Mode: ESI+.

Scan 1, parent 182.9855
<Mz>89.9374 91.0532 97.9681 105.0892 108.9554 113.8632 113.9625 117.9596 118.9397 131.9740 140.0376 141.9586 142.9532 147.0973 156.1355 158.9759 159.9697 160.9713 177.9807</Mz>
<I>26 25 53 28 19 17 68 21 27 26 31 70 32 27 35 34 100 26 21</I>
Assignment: Likely inorganic or metal-containing ion. This scan alone may not settle the call. It comes off at 1.6 min.

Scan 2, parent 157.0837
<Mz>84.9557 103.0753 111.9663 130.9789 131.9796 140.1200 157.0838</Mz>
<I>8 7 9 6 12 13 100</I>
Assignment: Best ion formula, uncertain: C6H14NaO3+. Another ion of the same compound would help confirm this. It comes off at 1.4 min.

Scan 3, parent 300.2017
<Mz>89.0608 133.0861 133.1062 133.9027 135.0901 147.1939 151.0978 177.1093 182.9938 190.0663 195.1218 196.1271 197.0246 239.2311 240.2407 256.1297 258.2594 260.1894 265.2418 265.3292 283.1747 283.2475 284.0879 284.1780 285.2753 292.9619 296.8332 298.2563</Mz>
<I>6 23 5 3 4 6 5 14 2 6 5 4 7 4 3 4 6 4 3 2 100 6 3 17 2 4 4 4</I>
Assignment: Likely Hexaethylene glycol, OCCOCCOCCOCCOCCOCCO (C12H26O7, [M+NH4]+). Class: Organooxygen compounds. This scan alone may not settle the call. It comes off at 2.2 min.
Fragment ions: 89.0608 C4H9O2+ | 133.0861 C6H13O3+ | 151.0978 C6H15O4+ | 195.1218 C8H19O5+ | 283.1747 C12H27O7+
Possible structures for C12H26O7 [M+NH4]+ (probability): Hexaethylene glycol, OCCOCCOCCOCCOCCOCCO (0.89) | something else (0.11)

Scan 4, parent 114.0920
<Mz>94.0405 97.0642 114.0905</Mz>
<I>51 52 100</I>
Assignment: Composition C6H12NO+; not identified further. This scan alone may not settle the call. It comes off at 1.8 min.
Fragment ions: 97.0642 C6H9O+ | 114.0905 precursor

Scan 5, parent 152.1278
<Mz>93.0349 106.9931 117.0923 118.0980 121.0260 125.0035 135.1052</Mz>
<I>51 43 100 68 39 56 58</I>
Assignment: Composition C6H18NO3+; not identified further. This scan alone may not settle the call. It comes off at 1.4 min.

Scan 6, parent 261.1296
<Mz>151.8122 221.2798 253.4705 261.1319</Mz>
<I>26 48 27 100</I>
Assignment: Best ion formula, uncertain: C10H22NaO6+. Another ion of the same compound would help confirm this. Some main peaks are unassigned, so the spectrum may be mixed. It comes off at 1.6 min.

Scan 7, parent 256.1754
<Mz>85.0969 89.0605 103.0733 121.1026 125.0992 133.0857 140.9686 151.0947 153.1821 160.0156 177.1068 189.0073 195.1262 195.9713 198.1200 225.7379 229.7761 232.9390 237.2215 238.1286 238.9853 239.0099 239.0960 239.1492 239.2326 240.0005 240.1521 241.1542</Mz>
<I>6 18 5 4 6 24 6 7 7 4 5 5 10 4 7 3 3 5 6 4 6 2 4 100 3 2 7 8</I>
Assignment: Likely pentaethylene glycol, OCCOCCOCCOCCOCCO (C10H22O6, [M+NH4]+). This scan alone may not settle the call. It comes off at 2.0 min.
Fragment ions: 89.0605 C4H9O2+ | 133.0857 C6H13O3+ | 239.1492 C10H23O6+
Possible structures for C10H22O6 [M+NH4]+ (probability): pentaethylene glycol, OCCOCCOCCOCCOCCO (0.82) | something else (0.18)

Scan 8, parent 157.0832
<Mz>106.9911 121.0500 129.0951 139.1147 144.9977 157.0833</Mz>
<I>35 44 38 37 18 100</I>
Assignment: Best ion formula, uncertain: C6H14NaO3+. Another ion of the same compound would help confirm this. It comes off at 2.0 min.

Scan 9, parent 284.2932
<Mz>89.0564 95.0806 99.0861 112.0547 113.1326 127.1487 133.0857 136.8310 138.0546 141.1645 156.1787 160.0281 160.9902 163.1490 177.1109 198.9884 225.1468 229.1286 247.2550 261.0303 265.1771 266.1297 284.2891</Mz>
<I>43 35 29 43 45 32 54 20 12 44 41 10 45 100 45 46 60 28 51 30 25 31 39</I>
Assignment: Best ion formula, uncertain: C18H38NO+. This scan alone may not settle the call. Some main peaks are unassigned, so the spectrum may be mixed. It comes off at 2.1 min.

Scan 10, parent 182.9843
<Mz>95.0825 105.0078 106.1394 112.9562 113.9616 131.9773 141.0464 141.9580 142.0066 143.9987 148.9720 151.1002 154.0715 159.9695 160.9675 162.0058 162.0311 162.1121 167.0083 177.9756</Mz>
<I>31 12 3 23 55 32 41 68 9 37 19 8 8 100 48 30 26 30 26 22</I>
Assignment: Likely inorganic or metal-containing ion. This scan alone may not settle the call. It comes off at 1.0 min.

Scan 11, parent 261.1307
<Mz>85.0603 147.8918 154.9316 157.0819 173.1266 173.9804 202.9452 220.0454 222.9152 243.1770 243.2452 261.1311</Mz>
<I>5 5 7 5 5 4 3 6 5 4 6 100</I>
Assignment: Best ion formula, uncertain: C10H22NaO6+. Another ion of the same compound would help confirm this. It comes off at 1.9 min.

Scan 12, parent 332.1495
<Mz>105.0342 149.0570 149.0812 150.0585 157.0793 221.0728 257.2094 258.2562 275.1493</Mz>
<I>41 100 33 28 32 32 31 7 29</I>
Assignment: Best ion formula, uncertain: C18H22NO5+. Some main peaks are unassigned, so the spectrum may be mixed. It comes off at 1.2 min.

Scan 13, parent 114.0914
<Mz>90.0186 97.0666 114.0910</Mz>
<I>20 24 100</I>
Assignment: Composition C6H12NO+; not identified further. This scan alone may not settle the call. It comes off at 1.1 min.

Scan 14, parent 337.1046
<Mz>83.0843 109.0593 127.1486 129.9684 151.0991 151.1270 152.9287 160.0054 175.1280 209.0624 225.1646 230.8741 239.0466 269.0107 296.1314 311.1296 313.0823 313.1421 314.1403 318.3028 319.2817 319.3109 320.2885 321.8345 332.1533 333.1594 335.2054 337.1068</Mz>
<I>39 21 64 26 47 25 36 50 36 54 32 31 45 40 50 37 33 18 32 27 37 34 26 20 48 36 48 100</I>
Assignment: Best ion formula, uncertain: C18H18NaO5+. Another ion of the same compound would help confirm this. Some main peaks are unassigned, so the spectrum may be mixed. It comes off at 1.3 min.

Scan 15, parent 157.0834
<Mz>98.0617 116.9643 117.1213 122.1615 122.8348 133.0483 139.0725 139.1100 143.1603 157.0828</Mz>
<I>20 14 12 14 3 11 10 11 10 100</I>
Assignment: Composition C6H14NaO3+; not identified further. Another ion of the same compound would help confirm this. It comes off at 0.8 min.

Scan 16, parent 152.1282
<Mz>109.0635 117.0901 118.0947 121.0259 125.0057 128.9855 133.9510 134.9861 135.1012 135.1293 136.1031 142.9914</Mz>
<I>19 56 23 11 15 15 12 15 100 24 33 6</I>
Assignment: Composition C6H18NO3+; not identified further. This scan alone may not settle the call. It comes off at 1.0 min.

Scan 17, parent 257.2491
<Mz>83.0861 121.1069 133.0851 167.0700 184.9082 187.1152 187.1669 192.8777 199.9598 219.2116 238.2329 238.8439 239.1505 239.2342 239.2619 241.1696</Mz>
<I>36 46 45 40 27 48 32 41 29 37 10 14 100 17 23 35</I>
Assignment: Best ion formula, uncertain: C16H33O2+. This scan alone may not settle the call. Some main peaks are unassigned, so the spectrum may be mixed. It comes off at 0.9 min.

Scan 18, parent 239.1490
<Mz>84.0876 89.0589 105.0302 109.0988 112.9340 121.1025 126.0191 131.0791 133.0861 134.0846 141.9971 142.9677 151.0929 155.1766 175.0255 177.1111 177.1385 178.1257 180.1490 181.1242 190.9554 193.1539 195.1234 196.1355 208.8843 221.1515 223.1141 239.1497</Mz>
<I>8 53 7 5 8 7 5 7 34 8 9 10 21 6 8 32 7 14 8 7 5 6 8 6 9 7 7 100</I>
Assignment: Best ion formula, uncertain: C10H23O6+. It comes off at 2.0 min.

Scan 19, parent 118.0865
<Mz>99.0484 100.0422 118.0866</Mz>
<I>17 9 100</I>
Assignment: Best ion formula, uncertain: C5H12NO2+. It comes off at 1.8 min.

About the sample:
Organism listed for the study: Homo sapiens
MS platform: maXis
Preparation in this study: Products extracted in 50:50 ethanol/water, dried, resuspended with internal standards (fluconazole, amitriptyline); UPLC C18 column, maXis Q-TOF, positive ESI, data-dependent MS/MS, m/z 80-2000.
Method: UPLC-Q-TOF maXis positive mode
Material: personal beauty product
Study: Personal Beauty products used during T0 and T7-T9
Repository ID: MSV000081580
